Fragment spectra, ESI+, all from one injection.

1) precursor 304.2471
very strong, >60%: 69.0703 [C5H9+] / 111.1167 [C8H15+]
medium, 5-25%: 112.1204 / 199.1694 [C12H23O2+]
weak, <5%: 139.0382 / 167.0702 / 197.0442
Tentatively 2,2,4-Trimethyl-1,3-pentadienol diisobutyrate, CC(C)C(=O)OCC(C)(C)C(OC(=O)C(C)C)C(C)C (C16H30O4, [M+NH4]+). It comes off at 7.6 min.
Structure candidates for C16H30O4 [M+NH4]+, most likely first: 2,2,4-Trimethyl-1,3-pentadienol diisobutyrate, CC(C)C(=O)OCC(C)(C)C(OC(=O)C(C)C)C(C)C, p=65% | (3-butanoyloxy-2,2,4-trimethylpentyl) butanoate, CCCC(=O)OCC(C)(C)C(OC(=O)CCC)C(C)C, p=4% | something else, p=31%

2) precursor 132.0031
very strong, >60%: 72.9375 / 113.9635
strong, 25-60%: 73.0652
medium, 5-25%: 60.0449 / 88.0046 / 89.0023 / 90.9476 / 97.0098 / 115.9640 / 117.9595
No formula scored well. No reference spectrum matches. It comes off at 7.6 min.

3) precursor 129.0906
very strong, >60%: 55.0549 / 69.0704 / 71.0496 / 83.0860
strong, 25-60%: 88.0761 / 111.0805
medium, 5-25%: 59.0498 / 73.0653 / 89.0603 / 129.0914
Precursor loses H2O to 111.0805, CH2O2 to 83.0860, C2H4O2 to 69.0704. Small ions: 111.0805 C7H11O+, 89.0603 C4H9O2+, 88.0761 C4H10NO+, 83.0860 C6H11+, 73.0653 C4H9O+, 71.0496 C4H7O+, 69.0704 C5H9+, 59.0498 C3H7O+, 55.0549 C4H7+. Possible markers: 89.0603 (polyethylene glycol unit). No formula scored well. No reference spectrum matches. It comes off at 7.6 min.

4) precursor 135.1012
very strong, >60%: 73.0653 [C4H9O+ (*CCOCC)]
medium, 5-25%: 89.0600 [C4H9O2+]
weak, <5%: 59.0497 [C3H7O+] / 95.0494 / 107.0493
[M+H]+ of C6H14O3, probably 2-(2-Ethoxyethoxy)ethanol, CCOCCOCCO. It comes off at 7.6 min.
Structure candidates for C6H14O3 [M+H]+, most likely first: 2-(2-Ethoxyethoxy)ethanol, CCOCCOCCO, p=80% | something else, p=20%

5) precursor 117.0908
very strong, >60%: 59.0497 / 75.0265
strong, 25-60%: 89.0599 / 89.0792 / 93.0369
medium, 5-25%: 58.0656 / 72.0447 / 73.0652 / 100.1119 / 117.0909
Ion formula C6H13O2+; adduct and structure open. Much of the strong signal is not assigned to this ion. It comes off at 7.6 min.

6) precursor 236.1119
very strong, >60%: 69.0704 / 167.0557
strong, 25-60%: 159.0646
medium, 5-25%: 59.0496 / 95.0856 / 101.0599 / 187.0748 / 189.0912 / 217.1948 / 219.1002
Tentative composition C9H18NO6+. It comes off at 7.6 min.

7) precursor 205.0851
very strong, >60%: 149.0229 [C8H5O3+]
medium, 5-25%: 57.0705 [C4H9+] / 87.0444 [C4H7O2+] / 101.0602 [C5H9O2+] / 111.0441 [C6H7O2+] / 150.0259 / 163.9398
weak, <5%: 109.1014 / 205.0840 [C12H13O3+ precursor]
Tentatively Monobutyl phthalate, CCCCOC(=O)c1ccccc1C(=O)O (C12H14O4, [M+H-H2O]+). It comes off at 7.7 min.
Structure candidates for C12H14O4 [M+H-H2O]+, most likely first: Monobutyl phthalate, CCCCOC(=O)c1ccccc1C(=O)O, p=64% | something else, p=36%

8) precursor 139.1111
very strong, >60%: 56.9654 / 83.0494 [C5H7O+] / 139.1113 [C9H15O+ precursor]
strong, 25-60%: 69.0702 [C5H9+] / 79.0545 [C6H7+] / 81.0702 [C6H9+] / 84.9600 / 93.0700 [C7H9+] / 97.0649 [C6H9O+] / 121.1009 [C9H13+]
Ion formula C9H15O+; adduct and structure open. It comes off at 7.7 min.

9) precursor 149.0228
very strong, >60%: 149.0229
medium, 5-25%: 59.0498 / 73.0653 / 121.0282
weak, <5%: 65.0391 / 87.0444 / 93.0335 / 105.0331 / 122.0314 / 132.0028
Ion formula C8H5O3+; adduct and structure open. It comes off at 7.7 min.

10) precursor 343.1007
very strong, >60%: 181.0488 [C9H9O4+]
strong, 25-60%: 121.0646 [C8H9O+]
medium, 5-25%: 81.0339 [C5H5O+] / 83.0606 / 140.0468 / 163.0749 [C10H11O2+] / 182.0522 / 205.1338
weak, <5%: 70.0655 / 155.0696
Tentative composition C15H19O9+. It comes off at 7.7 min.
Structure candidates for C15H20O10 [M+H-H2O]+, most likely first: COc1cc(C(=O)OCC2OC(O)C(O)C(O)C2O)cc(OC)c1O, p=21% | Benzoic acid + 1O, 2MeO, O-Hex, COc1cc(C(=O)OC2OC(CO)C(O)C(O)C2O)cc(OC)c1O, p=4% | COc1cc(C(=O)OCC(O)C(O)C(O)C(O)C=O)cc(OC)c1O (in silico), p=3% | something else, p=72%

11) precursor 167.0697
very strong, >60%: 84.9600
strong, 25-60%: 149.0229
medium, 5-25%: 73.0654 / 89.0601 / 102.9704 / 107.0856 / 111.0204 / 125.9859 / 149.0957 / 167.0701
Ion formula C9H11O3+; adduct and structure open. Possibly formed in the source. Much of the strong signal is not assigned to this ion. It comes off at 7.7 min.

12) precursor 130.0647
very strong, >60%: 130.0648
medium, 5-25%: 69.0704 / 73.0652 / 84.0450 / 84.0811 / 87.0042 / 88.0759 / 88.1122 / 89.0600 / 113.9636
Tentative composition C9H8N+. The call may need more than this one scan. It comes off at 7.7 min.

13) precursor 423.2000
very strong, >60%: 167.0697 [C9H11O3+]
medium, 5-25%: 107.0493 [C7H7O+] / 161.0587 [C10H9O2+] / 163.0749 [C10H11O2+] / 168.0726 / 181.0856 [C10H13O3+] / 193.0851 [C11H13O3+]
weak, <5%: 131.0490 [C9H7O+] / 179.0698 / 187.0754 [C12H11O2+]
Tentatively 5,5'-Dimethoxysecoisolariciresinol, COc1cc(CC(CO)C(CO)Cc2cc(OC)c(O)c(OC)c2)cc(OC)c1O (C22H30O8, [M+H]+). Likely class: Dibenzylbutane lignans. It comes off at 7.7 min.
Structure candidates for C22H30O8 [M+H]+, most likely first: 5,5'-Dimethoxysecoisolariciresinol, COc1cc(CC(CO)C(CO)Cc2cc(OC)c(O)c(OC)c2)cc(OC)c1O, p=55% | COc1cc(CC(O)C(O)CC(O)CCc2cc(OC)c(O)c(OC)c2)ccc1O, p=4% | something else, p=41%

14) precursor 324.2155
very strong, >60%: 163.0383 [C9H7O3+]
medium, 5-25%: 97.0284 [C5H5O2+] / 149.0225 [C8H5O3+] / 181.0493 [C9H9O4+]
Likely formula C18H26O4 ([M+NH4]+, ion C18H30NO4+). It comes off at 7.7 min.

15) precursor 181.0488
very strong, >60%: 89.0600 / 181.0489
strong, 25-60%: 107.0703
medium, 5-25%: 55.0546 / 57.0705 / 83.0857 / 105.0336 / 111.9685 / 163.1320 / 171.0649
Tentative composition C9H9O4+. It comes off at 7.7 min.

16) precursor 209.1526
very strong, >60%: 123.0801 [C8H11O+] / 151.1112 [C10H15O+] / 209.1524 [C13H21O2+ precursor]
strong, 25-60%: 59.0498 [C3H7O+] / 109.1012 [C8H13+] / 133.1005 [C10H13+] / 149.0226 / 149.0594 / 167.0697 / 173.1318 [C13H17+]
Likely formula C13H20O2 ([M+H]+, ion C13H21O2+). It comes off at 7.7 min.
Structure candidates for C13H20O2 [M+H]+, most likely first: CC(=O)C=CC12OC1(C)CCCC2(C)C, p=21% | 3,5,5-trimethyl-4-(3-oxobutyl)cyclohex-2-en-1-one, CC(=O)CCC1C(C)=CC(=O)CC1(C)C, p=9% | something else, p=70%

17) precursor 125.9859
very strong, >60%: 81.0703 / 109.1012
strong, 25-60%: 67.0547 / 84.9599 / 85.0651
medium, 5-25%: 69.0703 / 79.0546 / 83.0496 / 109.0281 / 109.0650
Probably not a sample metabolite as such: calcium adduct ion, CaC3H4NO2+. A better scan would help confirm this. It comes off at 7.7 min.

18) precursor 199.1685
very strong, >60%: 69.0704 [C5H9+]
strong, 25-60%: 111.1168 [C8H15+] / 140.0463
medium, 5-25%: 74.0969 / 95.0495 [C6H7O+] / 96.9611 / 106.9921 / 114.9714 / 128.9505 / 135.9449
Tentative composition C12H23O2+. A better scan would help confirm this. It comes off at 7.8 min.

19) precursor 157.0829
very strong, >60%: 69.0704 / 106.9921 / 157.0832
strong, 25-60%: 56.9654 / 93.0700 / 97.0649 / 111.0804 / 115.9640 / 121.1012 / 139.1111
Tentative composition C6H14NaO3+. A better scan would help confirm this. Much of the strong signal is not assigned to this ion. It comes off at 7.8 min.

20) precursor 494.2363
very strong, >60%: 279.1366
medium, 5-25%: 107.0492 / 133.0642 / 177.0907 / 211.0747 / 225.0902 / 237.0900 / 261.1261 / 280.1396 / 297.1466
Ion formula C25H36NO9+; adduct and structure open. Much of the strong signal is not assigned to this ion. It comes off at 7.8 min.

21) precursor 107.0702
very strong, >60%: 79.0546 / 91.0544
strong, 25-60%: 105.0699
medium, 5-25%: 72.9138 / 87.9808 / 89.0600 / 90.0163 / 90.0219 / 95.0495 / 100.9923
Ion formula C4H11O3+; adduct and structure open. Much of the strong signal is not assigned to this ion. It comes off at 7.8 min.

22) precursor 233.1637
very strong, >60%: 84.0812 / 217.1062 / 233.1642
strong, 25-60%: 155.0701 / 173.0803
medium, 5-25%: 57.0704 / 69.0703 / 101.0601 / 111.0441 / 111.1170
Tentative composition C14H21N2O+. It comes off at 7.8 min.

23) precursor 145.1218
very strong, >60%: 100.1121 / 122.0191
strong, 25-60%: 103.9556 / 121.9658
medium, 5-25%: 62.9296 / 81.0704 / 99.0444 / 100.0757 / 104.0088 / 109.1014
Likely formula C8H16O2 ([M+H]+, ion C8H17O2+). Much of the strong signal is not assigned to this ion. It comes off at 7.8 min.

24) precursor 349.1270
very strong, >60%: 151.0387 [C8H7O3+] / 153.0538 [C8H9O3+] / 207.0647 [C11H11O4+]
strong, 25-60%: 125.0597 [C7H9O2+]
medium, 5-25%: 93.0336 [C6H5O+] / 109.0652 [C7H9O+] / 111.0442 [C6H7O2+] / 121.0649 [C8H9O+] / 137.0595 [C8H9O2+] / 179.0702 [C10H11O3+]
Likely formula C18H20O7 ([M+H]+, ion C18H21O7+). It comes off at 7.9 min.
Structure candidates for C18H20O7 [M+H]+, most likely first: COc1cc(C(O)C(CO)Oc2ccc(C=O)cc2OC)ccc1O, p=15% | COc1cc(C2Oc3cc(CO)cc(OC)c3OC2CO)ccc1O, p=5% | something else, p=80%

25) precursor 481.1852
very strong, >60%: 137.0593 [C8H9O2+]
medium, 5-25%: 107.0492 [C7H7O+] / 138.0631 / 265.0858 [C17H13O3+] / 285.1099 [C17H17O4+] / 297.1118 [C18H17O4+]
Tentative composition C27H29O8+. It comes off at 7.9 min.

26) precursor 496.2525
very strong, >60%: 107.0492 [C7H7O+]
strong, 25-60%: 187.1111 [C13H15O+]
medium, 5-25%: 108.0525 / 133.0645 [C9H9O+] / 147.0800 [C10H11O+] / 161.0956 [C11H13O+] / 281.1524
weak, <5%: 163.0381 / 188.1149
Tentatively OCC1OC(OC(CCc2ccc(O)cc2)CC(O)CCc2ccc(O)cc2)C(O)C(O)C1O or a related isomer (C25H34O9, [M+NH4]+). It comes off at 7.9 min.
Structure candidates for C25H34O9 [M+NH4]+, most likely first: OCC1OC(OC(CCc2ccc(O)cc2)CC(O)CCc2ccc(O)cc2)C(O)C(O)C1O, p=52% | OCC1OC(OC(CCc2ccc(O)cc2)C(O)CCCc2ccc(O)cc2)C(O)C(O)C1O, p=6% | something else, p=42%

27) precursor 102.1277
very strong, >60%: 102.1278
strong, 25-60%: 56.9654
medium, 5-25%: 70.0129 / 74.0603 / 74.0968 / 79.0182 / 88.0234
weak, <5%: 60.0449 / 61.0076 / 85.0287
Tentative composition C6H16N+. A better scan would help confirm this. It comes off at 7.9 min.

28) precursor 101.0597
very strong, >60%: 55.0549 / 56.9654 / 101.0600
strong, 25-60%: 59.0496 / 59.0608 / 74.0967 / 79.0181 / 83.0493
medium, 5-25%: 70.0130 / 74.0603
Likely formula C5H8O2 ([M+H]+, ion C5H9O2+). It comes off at 7.9 min.

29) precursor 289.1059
very strong, >60%: 289.1061 [C16H17O5+ precursor]
strong, 25-60%: 119.0856 [C9H11+]
medium, 5-25%: 107.0492 [C7H7O+] / 145.1008 [C11H13+] / 159.1168 [C12H15+] / 173.0955 [C12H13O+] / 187.1116 [C13H15O+] / 197.0959 [C14H13O+] / 205.1216 [C13H17O2+] / 215.1061 [C14H15O2+]
Tentative composition C16H17O5+. A better scan would help confirm this. It comes off at 7.9 min.

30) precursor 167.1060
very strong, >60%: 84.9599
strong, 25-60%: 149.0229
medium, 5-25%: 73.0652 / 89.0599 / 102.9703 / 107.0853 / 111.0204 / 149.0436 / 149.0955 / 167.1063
Likely formula C10H14O2 ([M+H]+, ion C10H15O2+). Much of the strong signal is not assigned to this ion. It comes off at 7.9 min.

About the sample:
The study covers: Bacteria, Fungi
MS platform: Q Exactive Plus
Study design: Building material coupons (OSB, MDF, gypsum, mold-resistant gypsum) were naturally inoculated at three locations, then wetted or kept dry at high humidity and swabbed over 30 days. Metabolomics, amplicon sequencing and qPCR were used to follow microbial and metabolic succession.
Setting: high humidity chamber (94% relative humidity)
Material: building material coupon swab
Dataset: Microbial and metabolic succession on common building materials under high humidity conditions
Tags: metabolomics, built environment
